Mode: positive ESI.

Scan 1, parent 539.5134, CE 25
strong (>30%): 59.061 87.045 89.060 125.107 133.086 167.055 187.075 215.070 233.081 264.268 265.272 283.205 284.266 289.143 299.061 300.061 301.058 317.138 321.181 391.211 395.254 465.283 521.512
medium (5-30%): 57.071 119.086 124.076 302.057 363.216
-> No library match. No confident formula. Fragments with one fitting formula: 89.060 C4H9O2+, 87.045 C4H7O2+, 59.061 C2H7N2+, 57.071 C4H9+. Possible markers: 89.060 (polyethylene glycol unit).

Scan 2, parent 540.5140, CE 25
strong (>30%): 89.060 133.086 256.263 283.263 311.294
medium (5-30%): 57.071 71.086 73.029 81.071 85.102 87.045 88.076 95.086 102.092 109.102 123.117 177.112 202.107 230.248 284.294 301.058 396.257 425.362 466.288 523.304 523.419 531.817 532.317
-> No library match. No confident formula. Fragments with one fitting formula: 109.102 C8H13+, 102.092 C5H12NO+, 95.086 C7H11+, 89.060 C4H9O2+, 88.076 C4H10NO+, 87.045 C4H7O2+, 85.102 C6H13+, 81.071 C6H9+, 73.029 C3H5O2+, 71.086 C5H11+, 57.071 C4H9+. Possible markers: 89.060 (polyethylene glycol unit).

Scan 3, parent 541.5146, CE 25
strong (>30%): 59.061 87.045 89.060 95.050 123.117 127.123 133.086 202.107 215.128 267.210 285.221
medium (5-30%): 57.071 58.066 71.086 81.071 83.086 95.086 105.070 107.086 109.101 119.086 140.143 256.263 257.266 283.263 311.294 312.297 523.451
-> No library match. No confident formula. Fragments with one fitting formula: 109.101 C8H13+, 107.086 C8H11+, 105.070 C8H9+, 95.086 C7H11+, 95.050 C6H7O+, 89.060 C4H9O2+, 87.045 C4H7O2+, 83.086 C6H11+, 81.071 C6H9+, 71.086 C5H11+, 59.061 C2H7N2+, 58.066 C3H8N+, 57.071 C4H9+. Possible markers: 89.060 (polyethylene glycol unit).

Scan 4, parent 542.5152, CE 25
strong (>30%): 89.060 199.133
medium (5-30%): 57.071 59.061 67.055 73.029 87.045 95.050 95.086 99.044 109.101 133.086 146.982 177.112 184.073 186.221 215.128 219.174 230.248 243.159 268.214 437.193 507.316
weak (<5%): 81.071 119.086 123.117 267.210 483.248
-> Best ion formula, uncertain: C33H68NO4+. This spectrum alone may not be enough to confirm it.

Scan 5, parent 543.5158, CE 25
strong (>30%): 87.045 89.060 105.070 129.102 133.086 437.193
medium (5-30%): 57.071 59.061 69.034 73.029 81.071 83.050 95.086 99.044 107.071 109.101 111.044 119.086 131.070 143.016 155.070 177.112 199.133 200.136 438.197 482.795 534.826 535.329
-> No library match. No confident formula. Fragments with one fitting formula: 111.044 C6H7O2+, 109.101 C8H13+, 107.071 C4H11O3+, 105.070 C8H9+, 99.044 C5H7O2+, 95.086 C7H11+, 89.060 C4H9O2+, 87.045 C4H7O2+, 83.050 C5H7O+, 81.071 C6H9+, 73.029 C3H5O2+, 69.034 C4H5O+, 59.061 C2H7N2+, 57.071 C4H9+. Possible markers: 89.060 (polyethylene glycol unit).

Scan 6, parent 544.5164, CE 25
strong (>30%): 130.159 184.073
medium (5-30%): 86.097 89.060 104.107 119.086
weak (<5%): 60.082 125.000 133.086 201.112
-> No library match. No confident formula. Fragments with one fitting formula: 104.107 C5H14NO+, 89.060 C4H9O2+, 86.097 C5H12N+.

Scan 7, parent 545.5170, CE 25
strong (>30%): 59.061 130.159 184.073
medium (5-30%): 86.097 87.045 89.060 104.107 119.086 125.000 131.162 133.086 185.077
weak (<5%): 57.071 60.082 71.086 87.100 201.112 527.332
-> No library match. No confident formula. Fragments with one fitting formula: 104.107 C5H14NO+, 89.060 C4H9O2+, 87.045 C4H7O2+, 86.097 C5H12N+, 59.061 C2H7N2+.

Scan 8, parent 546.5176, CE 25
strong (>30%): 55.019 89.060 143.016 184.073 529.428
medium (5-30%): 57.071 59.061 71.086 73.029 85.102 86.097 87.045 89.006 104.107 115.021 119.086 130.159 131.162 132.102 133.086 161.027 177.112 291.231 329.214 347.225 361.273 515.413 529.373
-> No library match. No confident formula. Fragments with one fitting formula: 104.107 C5H14NO+, 89.060 C4H9O2+, 87.045 C4H7O2+, 86.097 C5H12N+, 85.102 C6H13+, 73.029 C3H5O2+, 71.086 C5H11+, 59.061 C2H7N2+, 57.071 C4H9+. Possible markers: 104.107 (choline), 89.060 (polyethylene glycol unit).

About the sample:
Species: Mus musculus
MS platform: Thermo Q Exactive Plus Orbitrap
This injection: time: 12 weeks; dose: 100 mg/kg body weight weekly; material: liver; treatment: 50 nm polystyrene nanoplastic; chromatography: None (Direct infusion); condition: 50 nm
Project: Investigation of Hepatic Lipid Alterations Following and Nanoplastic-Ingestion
